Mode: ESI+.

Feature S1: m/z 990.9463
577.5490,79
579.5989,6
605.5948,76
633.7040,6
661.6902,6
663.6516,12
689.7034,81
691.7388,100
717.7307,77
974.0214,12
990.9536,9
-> Tentative composition C63H124NO6+. Retention time: 30.5 min.

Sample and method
Species: Homo sapiens
Acquired on: LTQ Orbitrap Velos
Run details: time: 48 h; material: cells; strain: HEK293T
Title: A global lipid map reveals host dependency factors conserved across SARS-CoV-2 variants
